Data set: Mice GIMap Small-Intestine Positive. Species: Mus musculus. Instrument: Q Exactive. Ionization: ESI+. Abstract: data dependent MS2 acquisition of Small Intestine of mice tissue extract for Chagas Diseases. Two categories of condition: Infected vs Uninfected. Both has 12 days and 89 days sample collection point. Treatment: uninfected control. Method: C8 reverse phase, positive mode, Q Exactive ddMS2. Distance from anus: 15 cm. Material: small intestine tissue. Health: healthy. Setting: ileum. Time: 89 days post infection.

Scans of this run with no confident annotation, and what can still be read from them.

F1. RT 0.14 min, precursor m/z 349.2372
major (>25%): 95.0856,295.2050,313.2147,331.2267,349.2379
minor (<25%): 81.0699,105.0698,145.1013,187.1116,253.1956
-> Tentatively Alfadolone, CC12CC(=O)C3C(CCC4CC(O)CCC43C)C1CCC2C(=O)CO or a related isomer (C21H32O4, [M+H]+).
Possible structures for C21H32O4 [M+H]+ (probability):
Alfadolone, CC12CC(=O)C3C(CCC4CC(O)CCC43C)C1CCC2C(=O)CO 44%
CC(=O)C1(O)CCC2C3CCC4CC(O)CCC4(C)C3C(=O)CC21C 20%
CC(=O)C1CCC2C3CCC4CC(O)C(O)CC4(C)C3C(=O)CC12C 7%
something else 29%
Peaks:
m/z 81.0699 C6H9+
m/z 95.0856 C7H11+
m/z 105.0698 C8H9+
m/z 145.1013 C11H13+
m/z 187.1116 C13H15O+ loss of C8H18O3
m/z 253.1956 C19H25+ loss of C2H8O4
m/z 295.2050 C21H27O+ loss of 3 H2O
m/z 331.2267 C21H31O3+ loss of H2O
m/z 349.2379 precursor

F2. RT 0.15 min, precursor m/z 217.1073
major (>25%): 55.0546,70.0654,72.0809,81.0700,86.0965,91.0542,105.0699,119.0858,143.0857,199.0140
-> Neutral losses: C6H10O5 to 55.0546. Low-mass fragments fit 86.0965 C5H12N+, 81.0700 C6H9+, 72.0809 C4H10N+, 70.0654 C4H8N+, 55.0546 C4H7+.

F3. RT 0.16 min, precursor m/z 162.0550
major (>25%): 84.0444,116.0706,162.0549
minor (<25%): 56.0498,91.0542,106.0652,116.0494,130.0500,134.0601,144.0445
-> Likely formula C9H7NO2 ([M+H]+, ion C9H8NO2+).

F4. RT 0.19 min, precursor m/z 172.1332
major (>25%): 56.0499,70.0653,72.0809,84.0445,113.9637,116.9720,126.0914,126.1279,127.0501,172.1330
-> Composition C9H18NO2+; not identified further.
Peaks:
m/z 56.0499 C3H6N+ loss of C6H12O2
m/z 70.0653 C4H8N+ loss of C5H10O2
m/z 72.0809 C4H10N+ loss of C5H8O2
m/z 84.0445 C4H6NO+ loss of C5H12O
m/z 126.0914 C7H12NO+ loss of C2H6O
m/z 126.1279 C8H16N+ loss of CH2O2
m/z 172.1330 precursor

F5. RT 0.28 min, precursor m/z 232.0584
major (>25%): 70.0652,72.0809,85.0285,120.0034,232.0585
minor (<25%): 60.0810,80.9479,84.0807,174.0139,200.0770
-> Likely formula C7H15NO5 ([M+K]+, ion C7H15KNO5+). Likely class: Organooxygen compounds. This ion alone may not settle the call.
Peaks:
m/z 60.0810 C3H10N+ loss of C4H5KO5
m/z 70.0652 C4H8N+ loss of C3H7KO5
m/z 72.0809 C4H10N+ loss of C3H5KO5
m/z 84.0807 C5H10N+ loss of C2H5KO5
m/z 85.0285 C4H5O2+ loss of C3H10KNO3
m/z 232.0585 precursor

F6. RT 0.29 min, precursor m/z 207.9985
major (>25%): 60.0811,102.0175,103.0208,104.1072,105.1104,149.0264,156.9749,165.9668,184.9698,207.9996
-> No confident match or formula.

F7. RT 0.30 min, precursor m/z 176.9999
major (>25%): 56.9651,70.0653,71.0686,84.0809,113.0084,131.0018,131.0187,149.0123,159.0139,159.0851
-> Unassigned.

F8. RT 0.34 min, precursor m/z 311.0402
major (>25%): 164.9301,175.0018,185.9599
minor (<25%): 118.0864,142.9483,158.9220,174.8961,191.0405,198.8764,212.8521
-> No annotation.
